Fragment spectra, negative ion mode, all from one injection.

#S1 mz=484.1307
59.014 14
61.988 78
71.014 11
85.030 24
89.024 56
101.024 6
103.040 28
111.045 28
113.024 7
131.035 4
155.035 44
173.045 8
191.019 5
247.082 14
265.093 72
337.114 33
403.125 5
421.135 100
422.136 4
By mass alone: 113.024 C5H5O3-, 111.045 C6H7O2-, 103.040 C4H7O3-, 101.024 C4H5O3-, 89.024 C3H5O3-, 85.030 C4H5O2-, 71.014 C3H3O2-, 59.014 C2H3O2-. Commonly read as 89.024 (lactate), though other structures fit. Collision energy 27.5.

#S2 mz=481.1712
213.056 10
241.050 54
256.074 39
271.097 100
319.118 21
C23H29O11-; most likely C23H30O11 as [M-H]-. No structure assigned. Collision energy 27.5.

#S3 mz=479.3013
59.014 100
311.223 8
Tentative composition C27H43O7-. Collision energy 27.5.
Possible structures for C26H42O5 [M+HCOO]- (probability): CC(=O)OC1CCC2(C)C3CCC4(C)C(CCC4(O)C(C)OC(C)=O)C3CCC2(C)C1 (11%) | other (89%)
Assigned peaks: m/z 59.014 C2H3O2- | m/z 311.223 C18H31O4-

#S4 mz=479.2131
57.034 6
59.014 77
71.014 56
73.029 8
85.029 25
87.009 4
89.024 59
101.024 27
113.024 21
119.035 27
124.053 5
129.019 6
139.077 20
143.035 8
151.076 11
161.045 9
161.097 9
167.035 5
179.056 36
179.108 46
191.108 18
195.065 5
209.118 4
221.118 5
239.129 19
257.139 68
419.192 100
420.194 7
C21H35O12-; most likely C19H32O10 as [M+CH3COO]-. No structure assigned. Collision energy 27.5.
Assigned peaks: m/z 57.034 C3H5O- | m/z 59.014 C2H3O2- | m/z 71.014 C3H3O2- | m/z 73.029 C3H5O2- | m/z 85.029 C4H5O2- | m/z 87.009 C3H3O3- | m/z 89.024 C3H5O3- | m/z 101.024 C4H5O3- | m/z 113.024 C5H5O3- | m/z 119.035 C4H7O4- | m/z 129.019 C5H5O4- | m/z 139.077 C8H11O2- | m/z 143.035 C6H7O4- | m/z 151.076 C9H11O2- | m/z 161.045 C6H9O5- | m/z 161.097 C11H13O- | m/z 167.035 C8H7O4- | m/z 179.056 C6H11O6- | m/z 179.108 C11H15O2- | m/z 191.108 C12H15O2- | m/z 209.118 C12H17O3- | m/z 221.118 C13H17O3- | m/z 239.129 C13H19O4-

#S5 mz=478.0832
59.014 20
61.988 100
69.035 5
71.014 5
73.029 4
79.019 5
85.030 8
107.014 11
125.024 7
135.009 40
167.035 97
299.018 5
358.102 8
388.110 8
By mass alone: 125.024 C6H5O3-, 85.030 C4H5O2-, 79.019 C5H3O-, 59.014 C2H3O2-. Collision energy 27.5.

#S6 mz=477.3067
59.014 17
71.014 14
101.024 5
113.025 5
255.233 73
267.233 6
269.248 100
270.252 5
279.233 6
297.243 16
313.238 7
Tentative composition C24H45O9-. Collision energy 27.5.
Assigned peaks: m/z 59.014 C2H3O2- | m/z 71.014 C3H3O2- | m/z 101.024 C4H5O3- | m/z 113.025 C5H5O3- | m/z 255.233 C16H31O2- | m/z 297.243 C18H33O3-

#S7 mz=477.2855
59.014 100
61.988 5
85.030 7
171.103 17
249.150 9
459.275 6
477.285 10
C27H41O7-; most likely C27H42O7 as [M-H]-. No structure assigned. Collision energy 27.5.
Possible structures for C27H42O7 [M-H]- (probability): CC(CCC(=O)OCC(O)CO)C1CCC2C3C(=O)CC4CC(O)CCC4(C)C3CC(=O)C12C (45%) | COC(=O)CCC(C)C1CCC2C3C(=O)C(O)C4CC(O)CCC4(C)C3CC(OC(C)=O)C12C (4%) | other (51%)
Assigned peaks: m/z 59.014 C2H3O2- | m/z 85.030 C4H5O2- | m/z 171.103 C9H15O3- | m/z 249.150 C15H21O3- | m/z 477.285 precursor

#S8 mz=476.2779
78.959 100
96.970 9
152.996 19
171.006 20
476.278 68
[M-H]- of C23H44NO7P; probably GP-NAE 18:2, CCCCCC=CCC=CCCCCCCCC(=O)NCCOP(=O)(O)OCC(O)CO or a near isomer. Class: Glycerophospholipids. Collision energy 27.5.
Possible structures for C23H44NO7P [M-H]- (probability): GP-NAE 18:2, CCCCCC=CCC=CCCCCCCCC(=O)NCCOP(=O)(O)OCC(O)CO (78%) | other (22%)
Assigned peaks: m/z 78.959 O3P- | m/z 96.970 H2O4P- | m/z 152.996 C3H6O5P- | m/z 171.006 C3H8O6P- | m/z 476.278 precursor

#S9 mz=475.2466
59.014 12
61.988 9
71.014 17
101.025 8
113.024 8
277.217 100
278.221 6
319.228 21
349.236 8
Tentative composition C24H40ClO7-. Collision energy 27.5.
Assigned peaks: m/z 59.014 C2H3O2- | m/z 71.014 C3H3O2- | m/z 101.025 C4H5O3- | m/z 113.024 C5H5O3- | m/z 277.217 C18H29O2- | m/z 319.228 C20H31O3-

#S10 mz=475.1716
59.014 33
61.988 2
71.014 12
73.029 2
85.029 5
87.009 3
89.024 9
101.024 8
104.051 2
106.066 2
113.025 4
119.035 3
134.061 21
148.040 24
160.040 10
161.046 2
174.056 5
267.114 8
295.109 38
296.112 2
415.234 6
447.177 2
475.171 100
C23H27N2O9-; most likely C23H28N2O9 as [M-H]-. No structure assigned. Collision energy 27.5.
Assigned peaks: m/z 59.014 C2H3O2- | m/z 71.014 C3H3O2- | m/z 73.029 C3H5O2- | m/z 85.029 C4H5O2- | m/z 87.009 C3H3O3- | m/z 89.024 C3H5O3- | m/z 101.024 C4H5O3- | m/z 104.051 C7H6N- | m/z 106.066 C7H8N- | m/z 113.025 C5H5O3- | m/z 119.035 C4H7O4- | m/z 134.061 C8H8NO- | m/z 148.040 C8H6NO2- | m/z 160.040 C9H6NO2- | m/z 174.056 C10H8NO2- | m/z 475.171 precursor

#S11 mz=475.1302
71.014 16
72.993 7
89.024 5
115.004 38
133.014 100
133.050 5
Tentative composition C16H27O16-. Collision energy 27.5.
Assigned peaks: m/z 71.014 C3H3O2- | m/z 72.993 C2HO3- | m/z 89.024 C3H5O3- | m/z 115.004 C4H3O4- | m/z 133.014 C4H5O5- | m/z 133.050 C5H9O4-

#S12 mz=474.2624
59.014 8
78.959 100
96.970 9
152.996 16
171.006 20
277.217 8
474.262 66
Tentatively GP-NAE 18:3, CCC=CCC=CCC=CCCCCCCCC(=O)NCCOP(=O)(O)OCC(O)CO or a related isomer (C23H42NO7P, [M-H]-). Collision energy 27.5.
Possible structures for C23H42NO7P [M-H]- (probability): GP-NAE 18:3, CCC=CCC=CCC=CCCCCCCCC(=O)NCCOP(=O)(O)OCC(O)CO (58%) | CCC=CCC=CCC=CCCCCCCCC(=O)C(CN)OP(=O)(O)OCC(O)CO (6%) | other (36%)
Assigned peaks: m/z 59.014 C2H3O2- | m/z 78.959 O3P- | m/z 96.970 H2O4P- | m/z 152.996 C3H6O5P- | m/z 171.006 C3H8O6P- | m/z 277.217 C18H29O2- | m/z 474.262 precursor

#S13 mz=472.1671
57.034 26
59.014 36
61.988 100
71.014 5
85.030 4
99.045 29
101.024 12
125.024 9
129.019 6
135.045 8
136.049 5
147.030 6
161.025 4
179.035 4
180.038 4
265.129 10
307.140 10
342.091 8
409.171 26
By mass alone: 147.030 C5H7O5-, 125.024 C6H5O3-, 101.024 C4H5O3-, 99.045 C5H7O2-, 71.014 C3H3O2-, 59.014 C2H3O2-, 57.034 C3H5O-. Collision energy 27.5.

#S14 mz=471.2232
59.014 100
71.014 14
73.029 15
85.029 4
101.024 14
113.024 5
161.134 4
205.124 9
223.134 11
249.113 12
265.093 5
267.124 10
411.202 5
Tentative composition C23H35O10-. Collision energy 27.5.
Assigned peaks: m/z 59.014 C2H3O2- | m/z 71.014 C3H3O2- | m/z 73.029 C3H5O2- | m/z 85.029 C4H5O2- | m/z 101.024 C4H5O3- | m/z 113.024 C5H5O3- | m/z 161.134 C12H17- | m/z 205.124 C13H17O2- | m/z 223.134 C13H19O3- | m/z 249.113 C14H17O4- | m/z 265.093 C10H17O8- | m/z 267.124 C14H19O5-

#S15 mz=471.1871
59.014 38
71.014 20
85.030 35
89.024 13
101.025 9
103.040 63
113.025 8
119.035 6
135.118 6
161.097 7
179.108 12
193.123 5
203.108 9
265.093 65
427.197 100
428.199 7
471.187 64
C22H31O11-; most likely C22H32O11 as [M-H]-. No structure assigned. Collision energy 27.5.
Assigned peaks: m/z 59.014 C2H3O2- | m/z 71.014 C3H3O2- | m/z 85.030 C4H5O2- | m/z 89.024 C3H5O3- | m/z 101.025 C4H5O3- | m/z 103.040 C4H7O3- | m/z 113.025 C5H5O3- | m/z 119.035 C4H7O4- | m/z 135.118 C10H15- | m/z 161.097 C11H13O- | m/z 179.108 C11H15O2- | m/z 193.123 C12H17O2- | m/z 203.108 C13H15O2- | m/z 265.093 C10H17O8- | m/z 471.187 precursor

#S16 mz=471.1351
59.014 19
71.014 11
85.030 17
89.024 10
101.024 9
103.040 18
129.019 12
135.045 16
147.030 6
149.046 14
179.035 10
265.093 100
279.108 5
Tentative composition C17H27O15-. Collision energy 27.5.
Assigned peaks: m/z 59.014 C2H3O2- | m/z 71.014 C3H3O2- | m/z 85.030 C4H5O2- | m/z 89.024 C3H5O3- | m/z 101.024 C4H5O3- | m/z 103.040 C4H7O3- | m/z 129.019 C5H5O4- | m/z 135.045 C8H7O2- | m/z 147.030 C5H7O5- | m/z 149.046 C5H9O5- | m/z 179.035 C9H7O4- | m/z 265.093 C10H17O8-

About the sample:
Organism listed for the study: Melia azedarach
Acquired on: Q Exactive
Title: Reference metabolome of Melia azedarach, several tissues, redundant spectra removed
